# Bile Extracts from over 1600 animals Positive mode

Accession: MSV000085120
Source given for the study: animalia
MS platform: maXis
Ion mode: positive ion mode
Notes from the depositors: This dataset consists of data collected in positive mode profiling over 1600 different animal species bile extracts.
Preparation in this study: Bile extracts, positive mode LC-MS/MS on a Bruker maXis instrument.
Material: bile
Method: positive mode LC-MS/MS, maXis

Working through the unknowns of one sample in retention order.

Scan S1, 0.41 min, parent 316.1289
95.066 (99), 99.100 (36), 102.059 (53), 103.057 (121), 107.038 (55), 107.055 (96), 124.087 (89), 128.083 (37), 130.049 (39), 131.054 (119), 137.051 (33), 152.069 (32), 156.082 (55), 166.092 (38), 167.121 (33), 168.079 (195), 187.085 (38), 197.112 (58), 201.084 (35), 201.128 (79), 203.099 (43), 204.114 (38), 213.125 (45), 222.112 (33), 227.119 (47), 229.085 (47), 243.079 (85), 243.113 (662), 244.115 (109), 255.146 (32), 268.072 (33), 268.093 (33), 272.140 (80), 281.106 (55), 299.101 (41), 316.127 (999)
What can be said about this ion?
Best ion formula, uncertain: C16H18N3O4+.
Annotated peaks: 316.127: precursor | 299.101: C16H15N2O4+ (NH3 lost) | 272.140: C15H18N3O2+ (CO2 lost) | 268.072: C14H10N3O3+ (C2H8O lost) | 243.113: C14H15N2O2+ (C2H3NO2 lost) | 229.085: C14H13O3+ (C2H5N3O lost) | 227.119: C14H15N2O+ (C2H3NO3 lost) | 222.112: C12H16NO3+ (C4H2N2O lost) | 201.128: C14H17O+ | 187.085: C11H11N2O+ | 156.082: C11H10N+ | 130.049: C5H8NO3+ | 128.083: C5H10N3O+ | 124.087: C6H10N3+

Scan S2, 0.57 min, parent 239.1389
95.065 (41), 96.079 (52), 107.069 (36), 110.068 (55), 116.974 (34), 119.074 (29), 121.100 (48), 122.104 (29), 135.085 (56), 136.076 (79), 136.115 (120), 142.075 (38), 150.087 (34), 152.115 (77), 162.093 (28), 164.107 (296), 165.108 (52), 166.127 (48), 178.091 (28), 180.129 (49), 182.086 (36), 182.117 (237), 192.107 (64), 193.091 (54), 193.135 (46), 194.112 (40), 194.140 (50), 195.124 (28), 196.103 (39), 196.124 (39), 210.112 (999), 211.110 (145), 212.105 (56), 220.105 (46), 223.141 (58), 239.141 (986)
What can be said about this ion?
Best ion formula, uncertain: C12H19N2O3+.
Annotated peaks: 239.141: precursor | 210.112: C11H16NO3+ (CH3N lost) | 193.135: C11H17N2O+ (CH2O2 lost) | 182.117: C10H16NO2+ (C2H3NO lost) | 164.107: C10H14NO+ (C2H5NO2 lost) | 136.076: C8H10NO+ | 121.100: C9H13+ | 96.079: C6H10N+

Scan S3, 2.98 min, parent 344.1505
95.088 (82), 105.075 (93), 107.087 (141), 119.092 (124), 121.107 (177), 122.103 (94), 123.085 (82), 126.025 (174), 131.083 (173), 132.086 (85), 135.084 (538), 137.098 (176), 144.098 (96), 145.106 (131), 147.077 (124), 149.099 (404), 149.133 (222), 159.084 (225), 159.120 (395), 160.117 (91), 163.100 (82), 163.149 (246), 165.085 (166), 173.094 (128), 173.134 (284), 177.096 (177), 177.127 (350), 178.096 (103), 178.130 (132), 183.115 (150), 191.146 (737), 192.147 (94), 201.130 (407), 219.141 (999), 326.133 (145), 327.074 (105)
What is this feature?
Best ion formula, uncertain: C16H26NO5S+.
Annotated peaks: 219.141: C11H23O2S+ | 201.130: C11H21OS+ | 191.146: C10H23OS+ | 183.115: C14H15+ | 177.127: C12H17O+ | 177.096: C8H17O2S+ | 173.134: C10H21S+ | 173.094: C12H13O+ | 163.149: C12H19+ | 159.120: C9H19S+ | 159.084: C8H15OS+ | 149.133: C11H17+ | 149.099: C7H17OS+ | 145.106: C8H17S+ | 137.098: C9H13O+ | 135.084: C6H15OS+ | 107.087: C8H11+ | 105.075: C5H13S+

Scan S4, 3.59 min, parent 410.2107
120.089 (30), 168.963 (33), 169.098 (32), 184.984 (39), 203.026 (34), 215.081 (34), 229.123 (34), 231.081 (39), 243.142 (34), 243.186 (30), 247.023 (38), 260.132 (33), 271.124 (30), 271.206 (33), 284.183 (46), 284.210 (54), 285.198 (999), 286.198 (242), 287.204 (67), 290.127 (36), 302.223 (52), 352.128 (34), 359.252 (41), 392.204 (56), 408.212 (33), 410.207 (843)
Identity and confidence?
Formula candidates: C20H32N3O4S+ 0.34. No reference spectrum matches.

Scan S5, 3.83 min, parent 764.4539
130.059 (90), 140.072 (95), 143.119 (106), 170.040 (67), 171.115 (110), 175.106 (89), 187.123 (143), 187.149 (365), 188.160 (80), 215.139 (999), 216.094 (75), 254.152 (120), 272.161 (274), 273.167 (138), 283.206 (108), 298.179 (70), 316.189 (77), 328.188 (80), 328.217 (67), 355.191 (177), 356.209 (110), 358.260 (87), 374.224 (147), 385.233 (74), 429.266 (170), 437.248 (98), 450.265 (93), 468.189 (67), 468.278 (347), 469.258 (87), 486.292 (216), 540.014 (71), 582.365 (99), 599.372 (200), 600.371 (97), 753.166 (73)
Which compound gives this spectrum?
By mass alone: 143.119 C7H15N2O+, 140.072 C7H10NO2+. Formula: undetermined. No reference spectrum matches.

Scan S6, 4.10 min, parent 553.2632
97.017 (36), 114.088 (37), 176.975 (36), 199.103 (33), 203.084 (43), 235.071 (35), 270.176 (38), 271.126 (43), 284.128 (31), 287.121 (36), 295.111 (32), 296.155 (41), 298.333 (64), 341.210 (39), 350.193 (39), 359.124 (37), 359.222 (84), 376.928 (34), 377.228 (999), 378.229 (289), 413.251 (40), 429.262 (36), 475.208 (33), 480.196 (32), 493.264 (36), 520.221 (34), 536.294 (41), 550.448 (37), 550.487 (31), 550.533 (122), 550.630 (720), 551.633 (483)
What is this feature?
Best ion formula, uncertain: C26H42NaO11+. Some main peaks are unassigned, so the spectrum may be mixed.

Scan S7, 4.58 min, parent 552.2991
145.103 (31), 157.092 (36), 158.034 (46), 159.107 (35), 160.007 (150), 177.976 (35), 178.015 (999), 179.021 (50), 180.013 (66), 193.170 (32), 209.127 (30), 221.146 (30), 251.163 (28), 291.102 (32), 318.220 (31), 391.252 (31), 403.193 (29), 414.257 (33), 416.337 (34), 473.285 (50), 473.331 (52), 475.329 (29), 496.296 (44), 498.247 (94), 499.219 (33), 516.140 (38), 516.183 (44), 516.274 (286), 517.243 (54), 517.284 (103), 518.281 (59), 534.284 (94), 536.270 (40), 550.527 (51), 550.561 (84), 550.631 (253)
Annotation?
Best ion formula, uncertain: C27H47NNaO7S+. Class: Steroids and steroid derivatives.
Annotated peaks: 536.270: C26H43NNaO7S+ (CH4 lost) | 534.284: C27H45NNaO6S+ (H2O lost) | 160.007: C5H6NO3S+

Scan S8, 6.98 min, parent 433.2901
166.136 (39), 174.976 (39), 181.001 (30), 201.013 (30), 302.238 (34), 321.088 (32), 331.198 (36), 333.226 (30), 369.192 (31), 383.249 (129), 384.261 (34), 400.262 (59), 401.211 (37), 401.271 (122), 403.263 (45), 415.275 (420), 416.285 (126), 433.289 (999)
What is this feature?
Best ion formula, uncertain: C24H42NaO5+. Possibly formed in the source.

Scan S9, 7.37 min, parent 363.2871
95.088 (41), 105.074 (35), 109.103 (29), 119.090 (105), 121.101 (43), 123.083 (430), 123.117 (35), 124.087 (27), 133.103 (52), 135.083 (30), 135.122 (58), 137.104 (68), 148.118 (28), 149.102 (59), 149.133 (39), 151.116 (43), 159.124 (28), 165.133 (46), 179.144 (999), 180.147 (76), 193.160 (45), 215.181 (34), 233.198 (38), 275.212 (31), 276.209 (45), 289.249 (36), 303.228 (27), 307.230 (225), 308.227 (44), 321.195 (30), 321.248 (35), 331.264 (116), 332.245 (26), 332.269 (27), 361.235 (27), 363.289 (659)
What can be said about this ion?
C23H39O3+; most likely C23H38O3 as [M+H]+. No structure assigned. This scan alone may not settle the call.
Annotated peaks: 363.289: precursor | 331.264: C22H35O2+ (CH4O lost) | 193.160: C13H21O+ | 179.144: C12H19O+ | 121.101: C9H13+
Candidates for C23H38O3 [M+H]+, with the chance of each: methyl 11-(3,4-dimethyl-5-pentylfuran-2-yl)undec-10-enoate, CCCCCc1oc(C=CCCCCCCCCC(=O)OC)c(C)c1C: 45% | none of these: 55%
